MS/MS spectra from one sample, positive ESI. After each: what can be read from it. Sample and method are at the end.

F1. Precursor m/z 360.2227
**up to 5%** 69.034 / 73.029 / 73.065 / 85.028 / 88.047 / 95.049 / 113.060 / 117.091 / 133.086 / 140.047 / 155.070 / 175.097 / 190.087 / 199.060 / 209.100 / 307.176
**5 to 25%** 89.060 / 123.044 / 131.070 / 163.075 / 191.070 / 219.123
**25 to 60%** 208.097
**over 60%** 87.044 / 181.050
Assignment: Ion formula probably C14H34NO9+. (p = 0.58). Observed at 94 s.
Fragment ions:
- 87.044 C4H7O2+
- 89.060 C4H9O2+
- 113.060 C6H9O2+
- 123.044 C7H7O2+
- 131.070 C6H11O3+
- 155.070 C8H11O3+
- 163.075 C10H11O2+ (C4H23NO7 lost)
- 175.097 C8H15O4+ (C6H19NO5 lost)
- 181.050 C9H9O4+ (C5H25NO5 lost)
- 190.087 C11H12NO2+ (C3H22O7 lost)
- 191.070 C11H11O3+ (C3H23NO6 lost)

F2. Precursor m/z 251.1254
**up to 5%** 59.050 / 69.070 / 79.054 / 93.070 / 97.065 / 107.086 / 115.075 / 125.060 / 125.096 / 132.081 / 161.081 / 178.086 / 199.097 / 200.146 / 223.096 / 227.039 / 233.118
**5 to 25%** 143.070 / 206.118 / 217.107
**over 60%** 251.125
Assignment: Ion formula probably C12H20NaO4+. Observed at 95 s.

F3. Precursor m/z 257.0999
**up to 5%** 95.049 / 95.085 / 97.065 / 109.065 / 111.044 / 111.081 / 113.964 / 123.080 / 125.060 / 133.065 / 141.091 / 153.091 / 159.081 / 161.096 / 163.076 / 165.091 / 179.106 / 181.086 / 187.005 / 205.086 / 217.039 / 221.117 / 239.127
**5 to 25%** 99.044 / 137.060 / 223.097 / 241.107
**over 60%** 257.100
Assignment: Small ions: 95.085 C7H11+. No confident formula. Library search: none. Observed at 95 s.

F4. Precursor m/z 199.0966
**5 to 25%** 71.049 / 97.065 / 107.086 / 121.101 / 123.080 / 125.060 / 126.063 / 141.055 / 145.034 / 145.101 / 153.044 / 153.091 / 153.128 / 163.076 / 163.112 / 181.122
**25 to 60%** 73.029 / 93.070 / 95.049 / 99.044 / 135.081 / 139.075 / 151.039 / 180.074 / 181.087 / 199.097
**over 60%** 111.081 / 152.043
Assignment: Likely formula C10H14O4 ([M+H]+, ion C10H15O4+). (p = 0.85). Observed at 96 s.
Fragment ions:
- 71.049 C4H7O+ (C6H8O3 lost)
- 73.029 C3H5O2+ (C7H10O2 lost)
- 93.070 C7H9+ (C3H6O4 lost)
- 95.049 C6H7O+ (C4H8O3 lost)
- 97.065 C6H9O+ (C4H6O3 lost)
- 99.044 C5H7O2+ (C5H8O2 lost)
- 107.086 C8H11+ (C2H4O4 lost)
- 111.081 C7H11O+ (C3H4O3 lost)
- 125.060 C7H9O2+ (C3H6O2 lost)
- 135.081 C9H11O+ (CH2O2 + H2O lost)
- 139.075 C8H11O2+ (C2H4O2 lost)
- 141.055 C7H9O3+ (C3H6O lost)
- 151.039 C8H7O3+ (C2H8O lost)
- 153.091 C9H13O2+ (CH2O2 lost)
- 163.076 C10H11O2+ (2 H2O lost)
- 181.087 C10H13O3+ (H2O lost)
- 199.097 precursor

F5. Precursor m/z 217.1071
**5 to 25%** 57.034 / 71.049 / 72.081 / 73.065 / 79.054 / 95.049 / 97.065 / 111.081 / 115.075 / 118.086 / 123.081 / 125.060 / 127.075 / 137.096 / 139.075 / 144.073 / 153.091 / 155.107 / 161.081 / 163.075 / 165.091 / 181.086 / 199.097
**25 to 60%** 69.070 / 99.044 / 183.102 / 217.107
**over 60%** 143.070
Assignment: Likely formula C10H16O5 ([M+H]+, ion C10H17O5+). (p = 0.77). Observed at 96 s.
Fragment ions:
- 57.034 C3H5O+ (C7H12O4 lost)
- 69.070 C5H9+ (C5H8O5 lost)
- 71.049 C4H7O+ (C6H10O4 lost)
- 73.065 C4H9O+ (C6H8O4 lost)
- 79.054 C6H7+ (C4H10O5 lost)
- 95.049 C6H7O+ (C4H10O4 lost)
- 97.065 C6H9O+ (C4H8O4 lost)
- 99.044 C5H7O2+ (C5H10O3 lost)
- 111.081 C7H11O+ (C3H6O4 lost)
- 115.075 C6H11O2+ (C4H6O3 lost)
- 125.060 C7H9O2+ (C3H8O3 lost)
- 127.075 C7H11O2+ (C3H6O3 lost)
- 137.096 C9H13O+ (CH4O4 lost)
- 139.075 C8H11O2+ (C2H6O3 lost)
- 143.070 C7H11O3+ (C3H6O2 lost)
- 153.091 C9H13O2+ (CH2O2 + H2O lost)
- 155.107 C9H15O2+ (CH2O3 lost)
- 161.081 C7H13O4+ (C3H4O lost)
- 163.075 C10H11O2+ (3 H2O lost)
- 181.086 C10H13O3+ (2 H2O lost)
- 199.097 C10H15O4+ (H2O lost)
- 217.107 precursor

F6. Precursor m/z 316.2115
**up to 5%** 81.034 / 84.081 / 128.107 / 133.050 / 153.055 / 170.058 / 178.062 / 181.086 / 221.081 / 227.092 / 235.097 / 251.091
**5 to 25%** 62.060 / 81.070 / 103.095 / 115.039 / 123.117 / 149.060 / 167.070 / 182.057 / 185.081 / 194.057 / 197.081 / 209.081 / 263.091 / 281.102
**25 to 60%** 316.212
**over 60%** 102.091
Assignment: Likely formula C16H29NO5 ([M+H]+, ion C16H30NO5+). A better scan would help confirm this. (p = 0.91). Observed at 97 s.
Fragment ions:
- 62.060 C2H8NO+
- 81.070 C6H9+
- 102.091 C5H12NO+
- 115.039 C5H7O3+
- 123.117 C9H15+ (C7H15NO5 lost)
- 149.060 C9H9O2+ (C7H21NO3 lost)
- 167.070 C9H11O3+ (C7H19NO2 lost)
- 185.081 C9H13O4+ (C7H17NO lost)
- 316.212 precursor
Ranked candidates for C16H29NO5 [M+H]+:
- COC(=O)CCC(=O)OCCN1C(C)(C)CC(O)CC1(C)C (40%)
- C=C(CC(=O)OC)OOCCN1C(C)(C)CC(O)CC1(C)C (4%)
- other (56%)

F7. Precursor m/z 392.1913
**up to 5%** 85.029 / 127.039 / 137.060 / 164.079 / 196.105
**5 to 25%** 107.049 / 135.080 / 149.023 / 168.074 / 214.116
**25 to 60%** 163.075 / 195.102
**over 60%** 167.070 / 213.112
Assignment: [M+NH4]+ of C17H26O9; a weak lead is Dihydrosyringin, COc1cc(CCCO)cc(OC)c1OC1OC(CO)C(O)C(O)C1O or something close to it. Class: Organooxygen compounds. (p = 0.62). Observed at 97 s.
Fragment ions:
- 85.029 C4H5O2+
- 107.049 C7H7O+
- 135.080 C9H11O+
- 149.023 C8H5O3+
- 163.075 C10H11O2+
- 167.070 C9H11O3+
- 195.102 C11H15O3+ (C6H15NO6 lost)
- 213.112 C11H17O4+ (C6H13NO5 lost)
Ranked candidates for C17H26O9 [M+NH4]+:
- Dihydrosyringin, COc1cc(CCCO)cc(OC)c1OC1OC(CO)C(O)C(O)C1O (62%)
- other (38%)

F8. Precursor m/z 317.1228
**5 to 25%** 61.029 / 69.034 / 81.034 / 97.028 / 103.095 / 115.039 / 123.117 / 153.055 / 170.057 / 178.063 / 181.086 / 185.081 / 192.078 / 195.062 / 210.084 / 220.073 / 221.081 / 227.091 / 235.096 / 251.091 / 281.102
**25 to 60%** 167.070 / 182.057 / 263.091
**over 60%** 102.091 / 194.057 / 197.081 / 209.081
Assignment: Likely formula C14H20O8 ([M+H]+, ion C14H21O8+). (p = 0.95). Observed at 97 s.
Fragment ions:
- 61.029 C2H5O2+
- 69.034 C4H5O+
- 81.034 C5H5O+
- 97.028 C5H5O2+
- 115.039 C5H7O3+
- 123.117 C9H15+ (C5H6O8 lost)
- 153.055 C8H9O3+ (C6H12O5 lost)
- 167.070 C9H11O3+ (C5H10O5 lost)
- 170.057 C8H10O4+•
- 178.063 C10H10O3+•
- 181.086 C10H13O3+ (C4H8O5 lost)
- 182.057 C9H10O4+•
- 185.081 C9H13O4+ (C5H8O4 lost)
- 194.057 C10H10O4+•
- 197.081 C10H13O4+ (C4H8O4 lost)
- 209.081 C11H13O4+ (C3H8O4 lost)
- 221.081 C12H13O4+ (C2H8O4 lost)
- 227.091 C11H15O5+ (C3H6O3 lost)
- 235.096 C13H15O4+ (CH6O4 lost)
- 251.091 C13H15O5+ (CH6O3 lost)
- 263.091 C14H15O5+ (3 H2O lost)
- 281.102 C14H17O6+ (2 H2O lost)

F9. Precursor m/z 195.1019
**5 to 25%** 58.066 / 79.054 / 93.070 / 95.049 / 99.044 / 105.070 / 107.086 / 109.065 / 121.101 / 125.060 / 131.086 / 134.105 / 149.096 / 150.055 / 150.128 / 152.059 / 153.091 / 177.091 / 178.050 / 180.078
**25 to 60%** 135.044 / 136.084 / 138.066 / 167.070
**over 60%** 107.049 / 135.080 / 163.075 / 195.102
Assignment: Likely formula C11H14O3 ([M+H]+, ion C11H15O3+). (p = 0.79). Observed at 100 s.
Fragment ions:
- 79.054 C6H7+ (C5H8O3 lost)
- 93.070 C7H9+ (C4H6O3 lost)
- 95.049 C6H7O+ (C5H8O2 lost)
- 99.044 C5H7O2+ (C6H8O lost)
- 105.070 C8H9+ (C3H6O3 lost)
- 107.049 C7H7O+ (C4H8O2 lost)
- 107.086 C8H11+ (C3H4O3 lost)
- 109.065 C7H9O+ (C4H6O2 lost)
- 125.060 C7H9O2+ (C4H6O lost)
- 131.086 C10H11+ (CH2O2 + H2O lost)
- 135.044 C8H7O2+ (C3H8O lost)
- 135.080 C9H11O+ (C2H4O2 lost)
- 149.096 C10H13O+ (CH2O2 lost)
- 153.091 C9H13O2+ (C2H2O lost)
- 163.075 C10H11O2+ (CH4O lost)
- 167.070 C9H11O3+ (C2H4 lost)
- 177.091 C11H13O2+ (H2O lost)
- 180.078 C10H12O3+•
- 195.102 precursor

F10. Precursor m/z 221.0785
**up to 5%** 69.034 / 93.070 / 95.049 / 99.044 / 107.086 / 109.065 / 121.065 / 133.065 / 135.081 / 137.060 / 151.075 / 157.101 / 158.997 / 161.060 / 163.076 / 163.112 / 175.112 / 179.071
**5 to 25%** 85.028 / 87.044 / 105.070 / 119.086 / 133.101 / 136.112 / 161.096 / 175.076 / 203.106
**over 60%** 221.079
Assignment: Likely formula C10H14O4 ([M+Na]+, ion C10H14NaO4+). A better scan would help confirm this. (p = 0.73). Observed at 101 s.
Fragment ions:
- 69.034 C4H5O+ (C6H9NaO3 lost)
- 85.028 C4H5O2+ (C6H9NaO2 lost)
- 87.044 C4H7O2+ (C6H7NaO2 lost)
- 93.070 C7H9+ (C3H5NaO4 lost)
- 95.049 C6H7O+ (C4H7NaO3 lost)
- 99.044 C5H7O2+ (C5H7NaO2 lost)
- 105.070 C8H9+ (C2H5NaO4 lost)
- 107.086 C8H11+ (C2H3NaO4 lost)
- 109.065 C7H9O+ (C3H5NaO3 lost)
- 119.086 C9H11+ (CH3NaO4 lost)
- 121.065 C8H9O+ (C2H5NaO3 lost)
- 133.065 C9H9O+ (CH5NaO3 lost)
- 135.081 C9H11O+ (CH3NaO3 lost)
- 137.060 C8H9O2+ (C2H5NaO2 lost)
- 151.075 C9H11O2+ (CH3NaO2 lost)
- 161.060 C10H9O2+ (H5NaO2 lost)
- 163.076 C10H11O2+ (H3NaO2 lost)
- 179.071 C10H11O3+ (H3NaO lost)
- 221.079 precursor

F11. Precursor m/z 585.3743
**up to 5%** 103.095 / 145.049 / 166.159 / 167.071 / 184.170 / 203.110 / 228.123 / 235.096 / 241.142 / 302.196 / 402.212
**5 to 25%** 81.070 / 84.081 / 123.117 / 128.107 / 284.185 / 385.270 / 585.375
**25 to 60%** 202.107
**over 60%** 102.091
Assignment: Ion formula probably C30H53N2O9+. (p = 0.69). Observed at 102 s.
Fragment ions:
- 81.070 C6H9+
- 84.081 C5H10N+
- 102.091 C5H12NO+
- 123.117 C9H15+
- 128.107 C7H14NO+
- 145.049 C6H9O4+
- 202.107 C9H16NO4+
- 235.096 C13H15O4+
- 284.185 C15H26NO4+
- 385.270 C20H37N2O5+
- 585.375 precursor
Ranked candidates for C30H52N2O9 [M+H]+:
- CC1(C)CC(OC(=O)CCC(=O)OC2CC(C)(C)N(CCOC(=O)CCC(=O)O)C(C)(C)C2)CC(C)(C)N1CCO (in silico) (10%)
- other (90%)

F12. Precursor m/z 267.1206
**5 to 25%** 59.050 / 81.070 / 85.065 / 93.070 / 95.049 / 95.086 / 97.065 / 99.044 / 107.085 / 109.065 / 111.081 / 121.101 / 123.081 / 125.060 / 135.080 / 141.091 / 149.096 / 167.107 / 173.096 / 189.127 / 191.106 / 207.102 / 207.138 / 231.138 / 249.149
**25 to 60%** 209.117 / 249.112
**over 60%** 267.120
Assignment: Likely formula C12H20O5 ([M+Na]+, ion C12H20NaO5+). (p = 0.86). Observed at 102 s.
Fragment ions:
- 59.050 C3H7O+
- 81.070 C6H9+ (C6H11NaO5 lost)
- 85.065 C5H9O+ (C7H11NaO4 lost)
- 93.070 C7H9+ (C5H11NaO5 lost)
- 95.049 C6H7O+ (C6H13NaO4 lost)
- 95.086 C7H11+ (C5H9NaO5 lost)
- 97.065 C6H9O+ (C6H11NaO4 lost)
- 99.044 C5H7O2+ (C7H13NaO3 lost)
- 107.085 C8H11+ (C4H9NaO5 lost)
- 109.065 C7H9O+ (C5H11NaO4 lost)
- 111.081 C7H11O+ (C5H9NaO4 lost)
- 125.060 C7H9O2+ (C5H11NaO3 lost)
- 135.080 C9H11O+ (C3H9NaO4 lost)
- 141.091 C8H13O2+ (C4H7NaO3 lost)
- 149.096 C10H13O+ (C2H7NaO4 lost)
- 167.107 C10H15O2+ (C2H5NaO3 lost)
- 173.096 C12H13O+ (H7NaO4 lost)
- 191.106 C12H15O2+ (H5NaO3 lost)
- 207.102 C12H15O3+ (H5NaO2 lost)
- 209.117 C12H17O3+ (H3NaO2 lost)
- 267.120 precursor

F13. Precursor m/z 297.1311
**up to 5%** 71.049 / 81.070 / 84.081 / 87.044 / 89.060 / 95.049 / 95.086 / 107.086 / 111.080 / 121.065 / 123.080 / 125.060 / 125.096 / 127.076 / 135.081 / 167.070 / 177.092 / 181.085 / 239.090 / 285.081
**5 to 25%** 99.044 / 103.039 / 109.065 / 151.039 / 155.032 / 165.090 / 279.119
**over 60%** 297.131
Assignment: Mass differences fit C5H8O4 to 165.090. Small ions: 107.086 C8H11+, 103.039 C4H7O3+, 95.086 C7H11+, 89.060 C4H9O2+, 87.044 C4H7O2+, 84.081 C5H10N+, 81.070 C6H9+. Often a marker: 89.060 (polyethylene glycol unit), 84.081 (lysine or pipecolate immonium); isomers are possible. No confident formula. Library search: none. Observed at 103 s.

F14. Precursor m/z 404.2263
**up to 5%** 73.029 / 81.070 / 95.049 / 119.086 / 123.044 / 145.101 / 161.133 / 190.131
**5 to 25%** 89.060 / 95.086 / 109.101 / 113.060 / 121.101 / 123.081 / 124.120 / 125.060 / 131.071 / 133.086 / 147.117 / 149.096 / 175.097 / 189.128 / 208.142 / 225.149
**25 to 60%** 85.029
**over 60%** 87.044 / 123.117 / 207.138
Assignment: [M+NH4]+ of C19H30O8; a weak lead is CC(=O)C=C(O)C1=C(C)CC(OC2OC(CO)C(O)C(O)C2O)CC1(C)C or something close to it. Class: Prenol lipids. (p = 0.51). Observed at 103 s.
Fragment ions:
- 81.070 C6H9+
- 85.029 C4H5O2+
- 87.044 C4H7O2+
- 89.060 C4H9O2+
- 95.049 C6H7O+
- 95.086 C7H11+
- 109.101 C8H13+
- 113.060 C6H9O2+
- 119.086 C9H11+
- 123.117 C9H15+
- 125.060 C7H9O2+
- 131.071 C6H11O3+
- 133.086 C6H13O3+
- 145.101 C11H13+
- 147.117 C11H15+
- 149.096 C10H13O+
- 175.097 C8H15O4+
- 189.128 C13H17O+
- 207.138 C13H19O2+ (C6H15NO6 lost)
- 225.149 C13H21O3+ (C6H13NO5 lost)
Ranked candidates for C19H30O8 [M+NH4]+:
- CC(=O)C=C(O)C1=C(C)CC(OC2OC(CO)C(O)C(O)C2O)CC1(C)C (30%)
- CC(=O)C=CC12OC1(C)CC(OC1OC(CO)C(O)C(O)C1O)CC2(C)C (5%)
- Citroside A, CC(=O)C=C=C1C(C)(C)CC(O)CC1(C)OC1OC(CO)C(O)C(O)C1O (4%)
- other (61%)

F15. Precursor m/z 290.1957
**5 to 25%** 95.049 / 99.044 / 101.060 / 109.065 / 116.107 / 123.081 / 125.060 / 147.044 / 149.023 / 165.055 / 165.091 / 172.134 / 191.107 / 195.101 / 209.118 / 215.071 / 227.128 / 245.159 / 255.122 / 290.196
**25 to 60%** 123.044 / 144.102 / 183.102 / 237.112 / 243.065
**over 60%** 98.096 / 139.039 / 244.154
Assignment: Ion formula probably C14H28NO5+. A better scan would help confirm this. (p = 0.74). Observed at 104 s.
Fragment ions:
- 95.049 C6H7O+ (C8H21NO4 lost)
- 98.096 C6H12N+ (C8H16O5 lost)
- 99.044 C5H7O2+ (C9H21NO3 lost)
- 101.060 C5H9O2+ (C9H19NO3 lost)
- 109.065 C7H9O+ (C7H19NO4 lost)
- 116.107 C6H14NO+ (C8H14O4 lost)
- 123.044 C7H7O2+ (C7H21NO3 lost)
- 125.060 C7H9O2+ (C7H19NO3 lost)
- 139.039 C7H7O3+ (C7H21NO2 lost)
- 144.102 C7H14NO2+ (C7H14O3 lost)
- 147.044 C9H7O2+ (C5H21NO3 lost)
- 172.134 C9H18NO2+ (C5H10O3 lost)
- 191.107 C12H15O2+ (C2H13NO3 lost)
- 195.101 C11H15O3+ (C3H13NO2 lost)
- 209.118 C12H17O3+ (C2H11NO2 lost)
- 227.128 C12H19O4+ (C2H9NO lost)
- 244.154 C12H22NO4+ (C2H6O lost)
- 290.196 precursor

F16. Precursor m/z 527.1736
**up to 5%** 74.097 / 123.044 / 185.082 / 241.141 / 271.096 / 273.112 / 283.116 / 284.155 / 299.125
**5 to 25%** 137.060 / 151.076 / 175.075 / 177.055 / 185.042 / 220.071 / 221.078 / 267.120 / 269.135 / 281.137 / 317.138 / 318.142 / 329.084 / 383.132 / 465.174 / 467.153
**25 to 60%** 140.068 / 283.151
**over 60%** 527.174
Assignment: Ion formula probably C22H32NaO13+. (p = 0.67). Observed at 104 s.
Fragment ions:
- 123.044 C7H7O2+
- 137.060 C8H9O2+
- 151.076 C9H11O2+
- 175.075 C11H11O2+
- 177.055 C10H9O3+
- 185.042 C6H10NaO5+
- 185.082 C9H13O4+
- 220.071 C10H13NaO4+•
- 221.078 C10H14NaO4+
- 241.141 C11H22NaO4+
- 267.120 C12H20NaO5+
- 269.135 C12H22NaO5+
- 273.112 C16H17O4+
- 281.137 C13H22NaO5+
- 283.116 C12H20NaO6+
- 283.151 C13H24NaO5+
- 299.125 C16H20NaO4+
- 329.084 C12H18NaO9+ (C10H14O4 lost)
- 465.174 C21H30NaO10+ (CH2O3 lost)
- 467.153 C20H28NaO11+ (C2H4O2 lost)
- 527.174 precursor

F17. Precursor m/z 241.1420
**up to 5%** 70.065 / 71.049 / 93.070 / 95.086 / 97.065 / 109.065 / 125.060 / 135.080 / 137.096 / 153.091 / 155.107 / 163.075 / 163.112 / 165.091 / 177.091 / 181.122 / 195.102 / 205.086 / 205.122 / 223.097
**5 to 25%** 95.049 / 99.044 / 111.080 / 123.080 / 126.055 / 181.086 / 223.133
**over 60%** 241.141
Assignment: Mass differences fit H2O to 223.133. Small ions: 95.086 C7H11+, 93.070 C7H9+, 70.065 C4H8N+. Often a marker: 70.065 (proline immonium); isomers are possible. No confident formula. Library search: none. Observed at 105 s.

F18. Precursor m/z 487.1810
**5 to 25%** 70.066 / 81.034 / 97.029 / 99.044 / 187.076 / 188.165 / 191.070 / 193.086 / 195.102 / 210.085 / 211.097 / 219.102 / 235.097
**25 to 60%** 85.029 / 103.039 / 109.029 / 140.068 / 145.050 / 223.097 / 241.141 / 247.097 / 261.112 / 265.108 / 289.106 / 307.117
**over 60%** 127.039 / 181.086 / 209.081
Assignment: Mass differences fit C6H12O6 to 307.117. Small ions: 103.039 C4H7O3+, 85.029 C4H5O2+, 70.066 C4H8N+. No confident formula. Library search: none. Observed at 105 s.

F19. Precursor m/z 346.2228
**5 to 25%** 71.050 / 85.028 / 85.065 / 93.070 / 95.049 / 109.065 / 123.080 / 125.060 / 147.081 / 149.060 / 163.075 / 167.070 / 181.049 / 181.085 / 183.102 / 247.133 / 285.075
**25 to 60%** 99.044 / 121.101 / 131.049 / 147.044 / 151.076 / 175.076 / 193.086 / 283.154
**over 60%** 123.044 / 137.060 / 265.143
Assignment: Likely formula C17H28O6 ([M+NH4]+, ion C17H32NO6+). (p = 0.83). Observed at 105 s.
Fragment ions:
- 71.050 C4H7O+
- 85.028 C4H5O2+
- 85.065 C5H9O+
- 93.070 C7H9+
- 95.049 C6H7O+
- 99.044 C5H7O2+
- 109.065 C7H9O+
- 123.044 C7H7O2+
- 125.060 C7H9O2+
- 131.049 C9H7O+
- 137.060 C8H9O2+
- 147.044 C9H7O2+ (C8H25NO4 lost)
- 147.081 C10H11O+ (C7H21NO5 lost)
- 149.060 C9H9O2+ (C8H23NO4 lost)
- 151.076 C9H11O2+ (C8H21NO4 lost)
- 163.075 C10H11O2+ (C7H21NO4 lost)
- 167.070 C9H11O3+ (C8H21NO3 lost)
- 175.076 C11H11O2+ (C6H21NO4 lost)
- 181.049 C9H9O4+ (C8H23NO2 lost)
- 181.085 C10H13O3+ (C7H19NO3 lost)
- 183.102 C10H15O3+ (C7H17NO3 lost)
- 247.133 C15H19O3+ (C2H13NO3 lost)
- 265.143 C15H21O4+ (C2H11NO2 lost)
- 283.154 C15H23O5+ (C2H9NO lost)

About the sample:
Sample origin: Homo sapiens
Instrument: Q Exactive
This injection: time: day 3; extract: ethanol-water (9:1); method: C18 reverse phase, positive ESI, Q Exactive; material: oral cavity swab
Tags: SEED, untargeted metabolomics, fecal
